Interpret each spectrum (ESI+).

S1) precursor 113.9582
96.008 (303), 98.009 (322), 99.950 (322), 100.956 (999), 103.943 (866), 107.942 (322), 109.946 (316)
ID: Likely inorganic or metal-containing ion. Confidence 0.80. Retention time: 650 s.

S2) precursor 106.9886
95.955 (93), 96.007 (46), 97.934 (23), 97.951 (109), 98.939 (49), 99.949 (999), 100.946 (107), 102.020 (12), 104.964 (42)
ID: Likely inorganic or metal-containing ion. Confidence 0.80. Retention time: 629 s.

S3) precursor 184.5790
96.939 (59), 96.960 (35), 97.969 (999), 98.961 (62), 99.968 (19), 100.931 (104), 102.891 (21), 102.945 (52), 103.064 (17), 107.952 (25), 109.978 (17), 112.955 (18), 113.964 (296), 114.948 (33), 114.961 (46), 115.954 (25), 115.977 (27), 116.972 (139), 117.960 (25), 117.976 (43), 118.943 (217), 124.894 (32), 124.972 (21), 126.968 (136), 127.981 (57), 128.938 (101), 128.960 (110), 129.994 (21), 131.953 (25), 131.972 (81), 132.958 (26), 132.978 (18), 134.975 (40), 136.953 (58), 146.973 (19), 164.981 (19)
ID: Likely inorganic or metal-containing ion. Confidence 0.80. Retention time: 635 s.

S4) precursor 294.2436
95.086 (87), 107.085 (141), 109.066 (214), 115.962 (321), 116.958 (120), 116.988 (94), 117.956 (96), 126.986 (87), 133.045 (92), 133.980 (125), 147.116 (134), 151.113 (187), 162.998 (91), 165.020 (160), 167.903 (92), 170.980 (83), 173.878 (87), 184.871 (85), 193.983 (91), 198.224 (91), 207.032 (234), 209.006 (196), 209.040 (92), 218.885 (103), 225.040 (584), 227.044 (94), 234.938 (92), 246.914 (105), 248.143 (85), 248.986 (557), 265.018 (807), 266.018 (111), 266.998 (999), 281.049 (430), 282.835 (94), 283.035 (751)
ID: Ion formula probably C18H32NO2+. Some main peaks are unassigned, so the spectrum may be mixed. Retention time: 643 s.

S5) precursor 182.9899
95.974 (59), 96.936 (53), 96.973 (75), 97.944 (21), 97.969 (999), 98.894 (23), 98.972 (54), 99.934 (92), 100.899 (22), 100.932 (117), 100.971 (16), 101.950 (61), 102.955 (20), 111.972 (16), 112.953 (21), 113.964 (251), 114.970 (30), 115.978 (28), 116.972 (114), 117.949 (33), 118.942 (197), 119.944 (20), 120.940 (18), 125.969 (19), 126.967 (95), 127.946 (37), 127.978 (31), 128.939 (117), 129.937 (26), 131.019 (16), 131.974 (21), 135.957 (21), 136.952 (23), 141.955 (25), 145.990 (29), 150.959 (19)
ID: Likely inorganic or metal-containing ion. Confidence 0.80. Retention time: 629 s.

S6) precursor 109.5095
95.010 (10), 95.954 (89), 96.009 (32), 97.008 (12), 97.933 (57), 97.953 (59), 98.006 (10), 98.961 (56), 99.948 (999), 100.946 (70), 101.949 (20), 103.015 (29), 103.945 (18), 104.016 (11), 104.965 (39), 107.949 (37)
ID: Likely inorganic or metal-containing ion. Confidence 0.80. Retention time: 624 s.

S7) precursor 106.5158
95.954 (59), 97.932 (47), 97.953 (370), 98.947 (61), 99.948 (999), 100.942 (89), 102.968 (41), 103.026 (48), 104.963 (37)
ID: Likely inorganic or metal-containing ion. Confidence 0.80. Retention time: 628 s.

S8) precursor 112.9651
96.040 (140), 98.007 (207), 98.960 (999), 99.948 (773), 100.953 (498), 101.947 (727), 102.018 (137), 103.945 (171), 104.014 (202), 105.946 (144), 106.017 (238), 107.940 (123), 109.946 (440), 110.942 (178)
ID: Likely inorganic or metal-containing ion. Confidence 0.80. Retention time: 624 s.

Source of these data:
Species: Penicillium solitum
Acquired on: compact
Preparation in this study: Cultures grown on Cheese Curd Agar, extracted with acetonitrile, analysed by LC-MS/MS on a Bruker compact instrument.
Genotype: laeA knockout
Medium: Cheese Curd Agar
Extract: acetonitrile
Method: LC-MS/MS, Bruker compact
Study: 20200304 WT laeA P.solitum extracts
